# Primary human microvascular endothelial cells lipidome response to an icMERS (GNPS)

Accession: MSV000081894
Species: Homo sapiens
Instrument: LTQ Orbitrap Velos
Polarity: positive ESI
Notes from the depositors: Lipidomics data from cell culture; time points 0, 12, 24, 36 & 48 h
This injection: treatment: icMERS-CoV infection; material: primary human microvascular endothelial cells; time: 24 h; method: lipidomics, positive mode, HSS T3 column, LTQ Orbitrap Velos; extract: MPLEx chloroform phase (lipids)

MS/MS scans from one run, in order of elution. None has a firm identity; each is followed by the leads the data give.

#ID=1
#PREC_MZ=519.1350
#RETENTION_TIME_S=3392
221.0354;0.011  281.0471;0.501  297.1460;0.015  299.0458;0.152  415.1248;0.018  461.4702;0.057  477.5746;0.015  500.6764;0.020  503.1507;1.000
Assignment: Likely siloxane background ion. This scan alone may not settle the call.

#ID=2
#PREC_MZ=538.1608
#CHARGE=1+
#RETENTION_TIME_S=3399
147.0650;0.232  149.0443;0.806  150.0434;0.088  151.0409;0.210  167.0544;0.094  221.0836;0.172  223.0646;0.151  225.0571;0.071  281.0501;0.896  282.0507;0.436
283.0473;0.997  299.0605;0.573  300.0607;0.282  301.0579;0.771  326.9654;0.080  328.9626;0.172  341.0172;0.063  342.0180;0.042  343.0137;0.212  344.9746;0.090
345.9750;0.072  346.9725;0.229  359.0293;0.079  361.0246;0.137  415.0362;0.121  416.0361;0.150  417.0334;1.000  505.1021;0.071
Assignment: Small ions: 149.0443 C5H9O5+, 147.0650 C6H11O4+. Formula: undetermined. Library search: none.

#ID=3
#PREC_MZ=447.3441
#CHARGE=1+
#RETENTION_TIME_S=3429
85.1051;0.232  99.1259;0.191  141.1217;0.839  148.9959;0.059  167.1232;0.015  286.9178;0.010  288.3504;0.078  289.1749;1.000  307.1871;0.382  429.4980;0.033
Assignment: Ion formula probably C28H47O4+. This scan alone may not settle the call. Some main peaks are unassigned, so the spectrum may be mixed.

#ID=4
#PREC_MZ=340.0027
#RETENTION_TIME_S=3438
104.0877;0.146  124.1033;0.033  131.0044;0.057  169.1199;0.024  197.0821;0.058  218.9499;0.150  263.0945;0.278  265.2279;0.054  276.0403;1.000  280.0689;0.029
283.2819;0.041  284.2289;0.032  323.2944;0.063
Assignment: Tentative formulas, best first: C14H11ClNO5S+ (score 0.30, explains 39%). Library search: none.

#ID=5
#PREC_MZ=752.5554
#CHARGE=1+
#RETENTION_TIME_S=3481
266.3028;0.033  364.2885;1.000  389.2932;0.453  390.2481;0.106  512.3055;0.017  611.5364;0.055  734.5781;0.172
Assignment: Ion formula probably C43H79NO7P+. Class: Glycerophospholipids.
Peak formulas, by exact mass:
611.5364 C41H71O3+

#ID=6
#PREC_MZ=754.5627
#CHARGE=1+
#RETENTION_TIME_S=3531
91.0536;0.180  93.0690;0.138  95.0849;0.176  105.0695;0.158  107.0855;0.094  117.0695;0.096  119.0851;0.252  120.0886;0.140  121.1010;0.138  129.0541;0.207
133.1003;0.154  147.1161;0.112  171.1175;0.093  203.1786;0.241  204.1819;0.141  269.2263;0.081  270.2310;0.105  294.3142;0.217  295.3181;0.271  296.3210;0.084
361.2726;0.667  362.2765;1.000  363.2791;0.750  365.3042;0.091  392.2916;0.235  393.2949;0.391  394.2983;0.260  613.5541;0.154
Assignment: Small ions: 147.1161 C11H15+, 133.1003 C10H13+, 129.0541 C6H9O3+, 121.1010 C9H13+, 119.0851 C9H11+, 117.0695 C9H9+, 107.0855 C8H11+, 105.0695 C8H9+, 95.0849 C7H11+, 93.0690 C7H9+, 91.0536 C7H7+. Formula: undetermined. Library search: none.

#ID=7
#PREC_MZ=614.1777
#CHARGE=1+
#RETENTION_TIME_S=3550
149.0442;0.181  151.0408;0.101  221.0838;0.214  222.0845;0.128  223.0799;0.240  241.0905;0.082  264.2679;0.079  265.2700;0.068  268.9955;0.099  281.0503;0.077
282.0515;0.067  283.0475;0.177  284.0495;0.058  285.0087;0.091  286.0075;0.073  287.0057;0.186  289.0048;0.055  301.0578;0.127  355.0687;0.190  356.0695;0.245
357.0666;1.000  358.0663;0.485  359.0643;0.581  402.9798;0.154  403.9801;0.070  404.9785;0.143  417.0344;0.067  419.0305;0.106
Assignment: Small ions: 149.0442 C5H9O5+. Tentative formulas, best first: C29H32N3O10S+ (score 0.13, explains 92%). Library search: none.

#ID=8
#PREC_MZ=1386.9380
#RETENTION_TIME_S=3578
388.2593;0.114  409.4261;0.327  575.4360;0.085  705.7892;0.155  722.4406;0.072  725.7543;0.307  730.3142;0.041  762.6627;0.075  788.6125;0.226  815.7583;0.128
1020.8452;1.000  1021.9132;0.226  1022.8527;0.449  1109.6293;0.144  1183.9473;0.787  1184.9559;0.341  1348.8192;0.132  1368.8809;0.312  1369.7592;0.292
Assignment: Ion formula probably C75H138NO17P2+.
Peak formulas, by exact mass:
388.2593 C20H39NO4P+

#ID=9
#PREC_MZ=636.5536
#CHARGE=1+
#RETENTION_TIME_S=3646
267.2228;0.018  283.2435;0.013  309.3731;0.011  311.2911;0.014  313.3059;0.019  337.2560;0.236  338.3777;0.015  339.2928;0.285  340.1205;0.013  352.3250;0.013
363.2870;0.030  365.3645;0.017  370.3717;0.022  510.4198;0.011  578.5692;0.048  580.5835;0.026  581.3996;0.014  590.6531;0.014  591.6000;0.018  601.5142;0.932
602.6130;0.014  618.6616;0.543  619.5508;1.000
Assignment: Ion formula probably C39H74NO5+.

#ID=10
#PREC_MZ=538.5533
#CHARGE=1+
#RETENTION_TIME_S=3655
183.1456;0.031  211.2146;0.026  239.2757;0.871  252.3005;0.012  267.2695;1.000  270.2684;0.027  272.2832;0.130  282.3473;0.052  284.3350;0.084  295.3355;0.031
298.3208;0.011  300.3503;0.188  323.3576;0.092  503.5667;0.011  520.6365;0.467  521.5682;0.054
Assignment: Composition C35H72NO2+; not identified further. This scan alone may not settle the call.

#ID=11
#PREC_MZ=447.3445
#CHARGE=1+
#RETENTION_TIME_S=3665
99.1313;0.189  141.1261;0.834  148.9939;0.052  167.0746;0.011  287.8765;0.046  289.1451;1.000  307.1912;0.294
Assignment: Ion formula probably C28H47O4+. Some main peaks are unassigned, so the spectrum may be mixed.

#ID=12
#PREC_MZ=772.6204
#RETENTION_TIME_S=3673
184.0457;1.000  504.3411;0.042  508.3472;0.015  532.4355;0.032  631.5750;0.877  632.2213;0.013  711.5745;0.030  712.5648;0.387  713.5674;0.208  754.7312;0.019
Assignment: Ion formula probably C44H87NO7P+. This scan alone may not settle the call.

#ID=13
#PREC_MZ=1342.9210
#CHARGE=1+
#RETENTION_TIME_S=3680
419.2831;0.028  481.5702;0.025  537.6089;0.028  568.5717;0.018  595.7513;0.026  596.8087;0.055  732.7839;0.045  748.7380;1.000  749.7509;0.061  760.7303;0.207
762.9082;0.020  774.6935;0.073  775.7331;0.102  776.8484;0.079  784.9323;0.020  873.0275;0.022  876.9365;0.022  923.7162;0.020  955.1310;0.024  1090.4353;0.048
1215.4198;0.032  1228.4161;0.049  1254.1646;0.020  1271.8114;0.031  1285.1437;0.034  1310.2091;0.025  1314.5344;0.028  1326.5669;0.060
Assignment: Ion formula probably C84H130NO8P2+. Another ion of the same compound would help confirm this. Some main peaks are unassigned, so the spectrum may be mixed.

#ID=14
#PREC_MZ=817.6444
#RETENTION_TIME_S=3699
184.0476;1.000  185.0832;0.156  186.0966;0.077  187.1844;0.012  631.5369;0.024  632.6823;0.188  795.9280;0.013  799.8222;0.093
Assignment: Ion formula probably C46H91NO8P+. What was isolated is the M+1 isotope of that ion.

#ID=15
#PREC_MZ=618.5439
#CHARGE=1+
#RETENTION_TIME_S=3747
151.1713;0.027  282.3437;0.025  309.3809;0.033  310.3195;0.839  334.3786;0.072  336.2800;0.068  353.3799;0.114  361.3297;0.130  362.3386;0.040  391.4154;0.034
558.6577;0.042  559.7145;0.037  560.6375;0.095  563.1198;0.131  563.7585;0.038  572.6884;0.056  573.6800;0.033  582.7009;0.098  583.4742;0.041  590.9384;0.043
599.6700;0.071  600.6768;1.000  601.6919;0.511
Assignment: Ion formula probably C39H72NO4+. This scan alone may not settle the call.
